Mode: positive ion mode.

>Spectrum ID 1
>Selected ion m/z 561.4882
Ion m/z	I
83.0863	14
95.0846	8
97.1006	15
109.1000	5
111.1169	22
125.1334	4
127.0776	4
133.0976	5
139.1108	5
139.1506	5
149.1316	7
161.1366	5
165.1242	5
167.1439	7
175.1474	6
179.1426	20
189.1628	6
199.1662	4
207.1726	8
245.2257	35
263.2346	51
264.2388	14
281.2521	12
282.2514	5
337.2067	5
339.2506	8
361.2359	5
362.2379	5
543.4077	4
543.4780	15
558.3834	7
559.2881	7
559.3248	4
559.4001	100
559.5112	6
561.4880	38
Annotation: Precursor loses H2O to 543.4780. Assigned ions: 263.2346 C18H31O+, 245.2257 C18H29+, 179.1426 C12H19O+, 111.1169 C8H15+. Ion formula C36H65O4+; adduct and structure open. Class: Fatty Acyls. Elutes at 315 s.

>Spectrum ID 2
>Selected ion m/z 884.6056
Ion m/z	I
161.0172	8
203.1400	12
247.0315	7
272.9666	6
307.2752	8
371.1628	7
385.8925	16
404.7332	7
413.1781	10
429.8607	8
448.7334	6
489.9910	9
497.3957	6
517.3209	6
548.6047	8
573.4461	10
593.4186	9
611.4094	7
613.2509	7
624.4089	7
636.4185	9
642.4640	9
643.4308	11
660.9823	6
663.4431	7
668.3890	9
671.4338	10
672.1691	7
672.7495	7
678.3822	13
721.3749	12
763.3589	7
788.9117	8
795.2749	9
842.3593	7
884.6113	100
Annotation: Ion formula C46H87NNaO13+; adduct and structure open. Another ion of the same compound would help confirm this. Elutes at 365 s.

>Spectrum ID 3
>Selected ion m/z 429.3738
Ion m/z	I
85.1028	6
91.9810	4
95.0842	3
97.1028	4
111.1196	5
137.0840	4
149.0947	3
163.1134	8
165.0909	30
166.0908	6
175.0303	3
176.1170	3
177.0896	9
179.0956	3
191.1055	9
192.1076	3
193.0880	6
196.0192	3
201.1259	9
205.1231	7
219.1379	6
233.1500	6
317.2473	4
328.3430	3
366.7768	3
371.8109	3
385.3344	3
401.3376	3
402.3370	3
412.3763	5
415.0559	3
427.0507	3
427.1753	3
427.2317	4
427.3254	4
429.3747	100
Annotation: Fragment formulas: 201.1259 C14H17O+, 177.0896 C11H13O2+, 165.0909 C10H13O2+. Ion formula probably C29H49O2+. Elutes at 394 s.

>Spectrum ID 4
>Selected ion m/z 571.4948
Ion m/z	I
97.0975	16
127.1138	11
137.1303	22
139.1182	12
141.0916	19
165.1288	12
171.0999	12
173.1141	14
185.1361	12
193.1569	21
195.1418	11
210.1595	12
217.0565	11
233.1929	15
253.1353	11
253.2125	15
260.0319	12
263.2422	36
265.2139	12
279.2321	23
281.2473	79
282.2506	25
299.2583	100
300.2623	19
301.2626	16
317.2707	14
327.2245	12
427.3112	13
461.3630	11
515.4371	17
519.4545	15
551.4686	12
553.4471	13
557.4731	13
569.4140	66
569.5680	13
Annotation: Fragments: 317.2707 C18H37O4+, 299.2583 C18H35O3+, 281.2473 C18H33O2+, 279.2321 C18H31O2+, 193.1569 C13H21O+, 141.0916 C8H13O2+. Ion formula probably C34H67O6+. Elutes at 343 s.

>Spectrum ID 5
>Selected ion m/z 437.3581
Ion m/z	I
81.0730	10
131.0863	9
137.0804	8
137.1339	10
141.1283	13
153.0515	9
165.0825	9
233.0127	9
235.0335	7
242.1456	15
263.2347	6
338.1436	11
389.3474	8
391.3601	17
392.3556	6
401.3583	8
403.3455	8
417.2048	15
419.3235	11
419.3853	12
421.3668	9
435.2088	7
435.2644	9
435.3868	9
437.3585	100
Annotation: Ion formula probably C27H49O4+. This scan alone may not settle the call. Elutes at 339 s.

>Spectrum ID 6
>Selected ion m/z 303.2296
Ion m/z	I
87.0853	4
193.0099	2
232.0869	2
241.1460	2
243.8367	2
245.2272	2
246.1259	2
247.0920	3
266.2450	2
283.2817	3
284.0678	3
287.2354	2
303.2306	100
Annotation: Ion formula C18H32NaO2+; adduct and structure open. Another ion of the same compound would help confirm this. Elutes at 315 s.

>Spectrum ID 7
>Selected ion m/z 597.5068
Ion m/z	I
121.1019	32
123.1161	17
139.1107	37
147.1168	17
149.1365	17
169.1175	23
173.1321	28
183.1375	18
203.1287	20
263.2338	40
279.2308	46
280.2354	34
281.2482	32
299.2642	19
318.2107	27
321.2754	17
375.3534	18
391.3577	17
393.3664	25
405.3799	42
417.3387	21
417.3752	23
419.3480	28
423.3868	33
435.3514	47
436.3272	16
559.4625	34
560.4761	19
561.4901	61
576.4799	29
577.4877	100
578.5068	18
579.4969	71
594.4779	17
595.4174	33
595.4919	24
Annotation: Precursor loses H2O to 579.4969, 2 H2O to 561.4901. Ion formula probably C36H69O6+. This scan alone may not settle the call. Elutes at 351 s.

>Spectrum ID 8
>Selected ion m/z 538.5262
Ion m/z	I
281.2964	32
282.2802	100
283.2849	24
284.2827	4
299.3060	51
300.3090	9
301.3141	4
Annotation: Ion formula probably C34H68NO3+. This spectrum alone may not be enough to confirm it. Elutes at 368 s.

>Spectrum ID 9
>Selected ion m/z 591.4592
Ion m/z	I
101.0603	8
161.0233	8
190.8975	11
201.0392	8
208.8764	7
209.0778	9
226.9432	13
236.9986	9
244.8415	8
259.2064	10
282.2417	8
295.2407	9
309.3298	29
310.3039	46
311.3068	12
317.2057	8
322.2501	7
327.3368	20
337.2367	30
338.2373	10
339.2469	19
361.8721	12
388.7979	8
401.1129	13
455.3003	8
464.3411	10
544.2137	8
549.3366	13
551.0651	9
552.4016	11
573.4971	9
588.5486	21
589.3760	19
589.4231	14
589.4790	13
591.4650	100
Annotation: Ion formula probably C36H63O6+. This scan alone may not settle the call. Some main peaks are unassigned, so the spectrum may be mixed. Elutes at 371 s.

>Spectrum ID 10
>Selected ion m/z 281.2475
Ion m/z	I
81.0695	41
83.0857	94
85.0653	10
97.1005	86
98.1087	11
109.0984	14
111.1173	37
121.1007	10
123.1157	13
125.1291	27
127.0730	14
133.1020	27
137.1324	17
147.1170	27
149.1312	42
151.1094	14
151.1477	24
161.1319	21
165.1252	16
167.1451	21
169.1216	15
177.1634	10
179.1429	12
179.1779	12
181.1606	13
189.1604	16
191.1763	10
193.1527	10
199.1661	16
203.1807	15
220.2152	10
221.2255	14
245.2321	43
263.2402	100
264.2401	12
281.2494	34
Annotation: Precursor loses C2H4O2 to 221.2255. Ion C18H33O2+, likely [M+H]+ of C18H32O2; structure open. Class: Fatty Acyls. Elutes at 315 s.

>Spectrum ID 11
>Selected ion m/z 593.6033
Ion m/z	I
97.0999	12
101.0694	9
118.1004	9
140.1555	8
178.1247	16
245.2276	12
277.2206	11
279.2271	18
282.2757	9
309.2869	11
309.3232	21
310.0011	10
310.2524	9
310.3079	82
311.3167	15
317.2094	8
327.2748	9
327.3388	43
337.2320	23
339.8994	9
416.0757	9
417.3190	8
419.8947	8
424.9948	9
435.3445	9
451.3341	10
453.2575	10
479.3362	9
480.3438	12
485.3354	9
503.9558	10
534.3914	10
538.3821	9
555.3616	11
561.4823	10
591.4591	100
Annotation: Ion formula probably C38H77N2O2+. This scan alone may not settle the call. Elutes at 370 s.

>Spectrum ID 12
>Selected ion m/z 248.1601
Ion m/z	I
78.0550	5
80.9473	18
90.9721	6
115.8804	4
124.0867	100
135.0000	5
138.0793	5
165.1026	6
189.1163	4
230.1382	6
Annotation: Candidate ion formulas, none certain: C10H22N3O4+, score 0.12. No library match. Elutes at 419 s.

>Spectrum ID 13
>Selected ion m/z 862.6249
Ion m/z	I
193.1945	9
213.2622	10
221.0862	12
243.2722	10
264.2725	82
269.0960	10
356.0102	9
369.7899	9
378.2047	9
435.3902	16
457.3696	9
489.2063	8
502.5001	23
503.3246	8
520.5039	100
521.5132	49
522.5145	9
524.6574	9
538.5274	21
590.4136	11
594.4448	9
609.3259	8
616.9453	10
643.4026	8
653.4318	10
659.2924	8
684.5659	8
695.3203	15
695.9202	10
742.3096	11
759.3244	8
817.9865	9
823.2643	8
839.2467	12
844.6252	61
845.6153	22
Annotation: Fragments: 520.5039 C34H66NO2+, 502.5001 C34H64NO+, 457.3696 C30H49O3+, 378.2047 C24H28NO3+, 269.0960 C20H13O+, 193.1945 C14H25+. Likely the lipid Hex2Cer 34:1;O2 (C46H87NO13, [M+H]+). Elutes at 366 s.

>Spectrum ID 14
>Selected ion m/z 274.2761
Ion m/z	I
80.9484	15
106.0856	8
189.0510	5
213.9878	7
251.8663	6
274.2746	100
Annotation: Ion formula probably C16H36NO2+. Elutes at 433 s.

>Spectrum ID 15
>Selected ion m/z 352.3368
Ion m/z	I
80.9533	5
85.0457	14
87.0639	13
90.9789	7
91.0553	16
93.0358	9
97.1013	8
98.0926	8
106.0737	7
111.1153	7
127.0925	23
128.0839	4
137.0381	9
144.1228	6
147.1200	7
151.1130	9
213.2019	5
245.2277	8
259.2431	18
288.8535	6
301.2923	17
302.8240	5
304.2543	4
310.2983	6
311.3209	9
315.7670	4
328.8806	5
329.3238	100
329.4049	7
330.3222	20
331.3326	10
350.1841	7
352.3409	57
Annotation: Fragments with one fitting formula: 144.1228 C5H14N5+, 111.1153 C8H15+, 97.1013 C7H13+. No formula scored well. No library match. Elutes at 405 s.

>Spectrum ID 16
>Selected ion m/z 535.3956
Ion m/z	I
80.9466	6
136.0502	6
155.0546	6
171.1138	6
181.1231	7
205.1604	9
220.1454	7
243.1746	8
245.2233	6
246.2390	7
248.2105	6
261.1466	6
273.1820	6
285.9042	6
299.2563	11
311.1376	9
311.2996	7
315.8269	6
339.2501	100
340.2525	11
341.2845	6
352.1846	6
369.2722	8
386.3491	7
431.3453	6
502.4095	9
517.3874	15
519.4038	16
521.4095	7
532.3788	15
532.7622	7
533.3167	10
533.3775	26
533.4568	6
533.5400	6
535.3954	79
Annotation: Precursor loses H2O to 517.3874. Ion formula probably C32H55O6+. This scan alone may not settle the call. Elutes at 314 s.

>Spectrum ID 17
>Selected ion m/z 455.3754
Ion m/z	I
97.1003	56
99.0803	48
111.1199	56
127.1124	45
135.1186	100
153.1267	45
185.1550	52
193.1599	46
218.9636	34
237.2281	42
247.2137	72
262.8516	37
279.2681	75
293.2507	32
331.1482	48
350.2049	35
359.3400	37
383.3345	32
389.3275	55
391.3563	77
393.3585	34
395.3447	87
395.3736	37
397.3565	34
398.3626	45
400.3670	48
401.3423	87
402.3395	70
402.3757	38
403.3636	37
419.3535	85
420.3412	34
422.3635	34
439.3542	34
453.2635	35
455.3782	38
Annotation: Precursor loses 2 H2O to 419.3535, 3 H2O to 401.3423, CH2O2 + H2O to 391.3563. Ion formula probably C27H51O5+. This scan alone may not settle the call. Elutes at 318 s.

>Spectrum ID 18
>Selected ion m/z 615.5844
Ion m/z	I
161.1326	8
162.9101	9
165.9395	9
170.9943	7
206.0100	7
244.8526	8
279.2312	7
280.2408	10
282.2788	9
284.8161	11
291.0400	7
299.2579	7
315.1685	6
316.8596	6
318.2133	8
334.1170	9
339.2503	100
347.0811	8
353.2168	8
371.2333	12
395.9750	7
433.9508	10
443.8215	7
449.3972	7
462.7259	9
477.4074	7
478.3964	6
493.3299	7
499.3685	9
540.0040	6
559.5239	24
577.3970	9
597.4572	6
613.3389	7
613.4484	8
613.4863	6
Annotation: Precursor loses C4H8 to 559.5239. Ion formula probably C38H76N2NaO2+. Another ion of the same compound would help confirm this. Elutes at 370 s.

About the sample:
Organism or sample type: Homo sapiens
Instrument: maXis
Preparation in this study: Blood plasma untargeted LC-MS/MS on a maXis qTOF, positive mode.
Run details: clinical group: after antibiotics; material: blood plasma; treatment: probe drugs (omeprazole, dextromethorphan, caffeine, midazolam); time: 030 min after dosing; method: LC-MS/MS positive mode maXis
Data set: INN - Drug Metabolism Blood
Tags: blood, human, mass spectrometry, metabolomics, untargeted, drug metabolism
